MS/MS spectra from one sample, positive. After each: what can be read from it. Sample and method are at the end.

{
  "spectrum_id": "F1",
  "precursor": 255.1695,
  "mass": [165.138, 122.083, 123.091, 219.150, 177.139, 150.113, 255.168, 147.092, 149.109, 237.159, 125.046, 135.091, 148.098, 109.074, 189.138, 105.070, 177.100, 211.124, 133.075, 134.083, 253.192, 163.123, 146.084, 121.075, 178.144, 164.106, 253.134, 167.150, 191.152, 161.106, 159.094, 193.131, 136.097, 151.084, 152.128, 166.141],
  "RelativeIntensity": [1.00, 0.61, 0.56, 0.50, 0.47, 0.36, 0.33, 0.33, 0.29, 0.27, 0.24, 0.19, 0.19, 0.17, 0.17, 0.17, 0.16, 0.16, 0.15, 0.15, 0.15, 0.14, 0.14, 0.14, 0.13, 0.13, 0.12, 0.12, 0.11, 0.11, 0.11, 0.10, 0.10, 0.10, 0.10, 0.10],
  "assignment": ["C10H17N2+ loss of C3H6O3", "", "C7H11N2+ loss of C6H12O3", "C13H19N2O+ loss of 2 H2O", "C11H17N2+ loss of C2H6O3", "C6H16NO3+ loss of C7H7N", "C13H23N2O3+ (precursor)", "", "", "C13H21N2O2+ loss of H2O", "", "", "", "C6H9N2+ loss of C7H14O3", "C12H17N2+ loss of CH6O3", "C8H9+ loss of C5H14N2O3", "C10H13N2O+ loss of C3H10O2", "", "C8H9N2+ loss of C5H14O3", "", "", "C10H15N2+ loss of C3H8O3", "", "C7H9N2+ loss of C6H14O3", "", "C10H14NO+ loss of C3H9NO2", "", "", "C12H19N2+ loss of CH2O2 + H2O", "C10H13N2+ loss of C3H10O3", "", "C11H17N2O+ loss of C2H6O2", "C5H14NO3+ loss of C8H9N", "", "", ""]
}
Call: Ion C13H23N2O3+, likely [M+H]+ of C13H22N2O3; structure open. Confidence 0.75. It comes off at 3.1 min.

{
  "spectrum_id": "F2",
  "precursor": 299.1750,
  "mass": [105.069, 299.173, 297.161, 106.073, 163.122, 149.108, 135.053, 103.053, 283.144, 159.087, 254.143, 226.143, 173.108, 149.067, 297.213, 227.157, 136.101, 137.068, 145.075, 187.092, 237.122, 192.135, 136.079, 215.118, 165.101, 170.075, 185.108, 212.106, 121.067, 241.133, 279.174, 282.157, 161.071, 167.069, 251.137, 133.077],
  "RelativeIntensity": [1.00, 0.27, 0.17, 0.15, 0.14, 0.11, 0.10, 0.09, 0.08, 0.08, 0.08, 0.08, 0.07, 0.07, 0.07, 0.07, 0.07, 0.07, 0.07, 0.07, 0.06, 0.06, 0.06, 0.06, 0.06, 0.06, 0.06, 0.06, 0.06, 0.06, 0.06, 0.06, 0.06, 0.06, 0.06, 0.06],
  "assignment": ["C8H9+ loss of C10H14N2O2", "C18H23N2O2+ (precursor)", "", "", "C10H15N2+ loss of C8H8O2", "", "C7H7N2O+ loss of C11H16O", "C8H7+ loss of C10H16N2O2", "C17H19N2O2+ loss of CH4", "", "", "", "C11H13N2+ loss of C7H10O2", "", "", "", "", "", "C9H9N2+ loss of C9H14O2", "", "", "", "", "C13H15N2O+ loss of C5H8O", "C9H13N2O+ loss of C9H10O", "", "", "C14H14NO+ loss of C4H9NO", "", "C15H17N2O+ loss of C3H6O", "", "", "C9H9N2O+ loss of C9H14O", "", "", "C8H9N2+ loss of C10H14O2"]
}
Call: Tentative composition C18H23N2O2+. Confidence 0.55. It comes off at 3.2 min.

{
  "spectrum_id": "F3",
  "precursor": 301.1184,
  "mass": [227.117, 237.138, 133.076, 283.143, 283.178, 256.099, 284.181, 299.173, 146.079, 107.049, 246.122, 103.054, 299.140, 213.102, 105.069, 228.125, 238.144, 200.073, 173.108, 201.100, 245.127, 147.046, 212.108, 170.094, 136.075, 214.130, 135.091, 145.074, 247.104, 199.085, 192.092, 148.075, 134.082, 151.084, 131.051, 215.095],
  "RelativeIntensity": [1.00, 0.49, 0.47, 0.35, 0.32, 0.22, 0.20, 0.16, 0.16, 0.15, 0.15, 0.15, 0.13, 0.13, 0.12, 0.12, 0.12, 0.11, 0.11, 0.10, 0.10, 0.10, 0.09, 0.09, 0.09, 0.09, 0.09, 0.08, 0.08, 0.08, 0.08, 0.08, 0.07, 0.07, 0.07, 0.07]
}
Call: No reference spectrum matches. Candidate ion formulas, none certain: C16H17N2O4+, score 0.27. Losses from the precursor: C2H2O3 to 227.117. By mass alone: 146.079 C6H12NO3+, 103.054 C8H7+. It comes off at 3.2 min.

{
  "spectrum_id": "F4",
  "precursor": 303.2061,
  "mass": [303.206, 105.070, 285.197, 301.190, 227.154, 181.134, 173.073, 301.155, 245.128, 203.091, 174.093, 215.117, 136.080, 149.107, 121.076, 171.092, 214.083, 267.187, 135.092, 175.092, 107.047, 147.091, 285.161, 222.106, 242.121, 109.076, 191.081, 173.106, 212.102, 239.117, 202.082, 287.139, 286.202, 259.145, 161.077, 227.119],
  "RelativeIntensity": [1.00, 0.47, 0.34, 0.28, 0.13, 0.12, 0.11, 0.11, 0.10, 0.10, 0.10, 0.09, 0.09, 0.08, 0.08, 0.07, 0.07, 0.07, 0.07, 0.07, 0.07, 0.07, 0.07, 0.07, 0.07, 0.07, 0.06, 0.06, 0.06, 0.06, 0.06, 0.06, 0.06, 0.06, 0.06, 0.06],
  "assignment": ["C18H27N2O2+ (precursor)", "C8H9+ loss of C10H18N2O2", "C18H25N2O+ loss of H2O", "", "C15H19N2+ loss of C3H8O2", "C10H17N2O+ loss of C8H10O", "", "", "C14H17N2O2+ loss of C4H10", "", "", "C13H15N2O+ loss of C5H12O", "", "", "C7H9N2+ loss of C11H18O2", "C11H11N2+ loss of C7H16O2", "", "", "", "", "C7H7O+ loss of C11H20N2O", "", "", "", "", "C6H9N2+ loss of C12H18O2", "C10H11N2O2+ loss of C8H16", "C11H13N2+ loss of C7H14O2", "", "", "", "", "", "C15H19N2O2+ loss of C3H8", "", ""]
}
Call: Ion C18H27N2O2+, likely [M+H]+ of C18H26N2O2; structure open. A better scan would help confirm this. Confidence 0.88. It comes off at 3.3 min.

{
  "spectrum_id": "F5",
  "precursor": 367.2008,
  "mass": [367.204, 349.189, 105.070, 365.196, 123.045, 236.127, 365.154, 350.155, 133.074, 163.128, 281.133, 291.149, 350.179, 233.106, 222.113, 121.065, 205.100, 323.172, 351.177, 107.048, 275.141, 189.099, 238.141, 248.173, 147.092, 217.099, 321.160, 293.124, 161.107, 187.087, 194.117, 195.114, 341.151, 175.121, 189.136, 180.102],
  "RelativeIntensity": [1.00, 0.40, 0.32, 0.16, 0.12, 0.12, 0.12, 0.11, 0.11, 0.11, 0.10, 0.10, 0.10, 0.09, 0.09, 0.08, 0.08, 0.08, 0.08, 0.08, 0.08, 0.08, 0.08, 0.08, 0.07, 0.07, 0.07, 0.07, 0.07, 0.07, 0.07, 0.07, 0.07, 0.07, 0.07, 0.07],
  "assignment": ["", "C22H25N2O2+ loss of H2O", "C8H9+", "", "C7H7O2+", "C13H18NO3+ loss of C9H9N", "", "", "C8H9N2+", "", "", "C19H19N2O+ loss of C3H8O2", "", "C16H13N2+ loss of C6H14O3", "C12H16NO3+ loss of C10H11N", "C8H9O+", "C16H13+ loss of C6H14N2O3", "C20H23N2O2+ loss of C2H4O", "", "C7H7O+", "C20H19O+ loss of C2H8N2O2", "", "C13H20NO3+ loss of C9H7N", "", "", "C17H13+ loss of C5H14N2O3", "C20H21N2O2+ loss of C2H6O", "C18H17N2O2+ loss of C4H10O", "C10H13N2+", "C11H11N2O+ loss of C11H16O2", "C11H16NO2+ loss of C11H11NO", "", "", "C11H15N2+ loss of C11H12O3", "C12H17N2+ loss of C10H10O3", "C10H14NO2+ loss of C12H13NO"]
}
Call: Tentative composition C22H27N2O3+. Confidence 0.60. It comes off at 3.5 min.

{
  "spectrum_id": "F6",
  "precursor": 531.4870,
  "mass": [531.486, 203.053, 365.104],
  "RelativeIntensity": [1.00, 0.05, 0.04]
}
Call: Composition C32H64N2NaO2+; not identified further. Another ion of the same compound would help confirm this. It comes off at 10.7 min.

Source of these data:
Species: Solanum tuberosum
Mass spectrometer: maXis
Study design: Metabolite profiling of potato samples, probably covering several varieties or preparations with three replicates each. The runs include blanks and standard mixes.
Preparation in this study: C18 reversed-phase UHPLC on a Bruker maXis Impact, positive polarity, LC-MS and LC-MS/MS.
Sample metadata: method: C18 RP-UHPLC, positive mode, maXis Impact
Study: Food potato 2018
MassIVE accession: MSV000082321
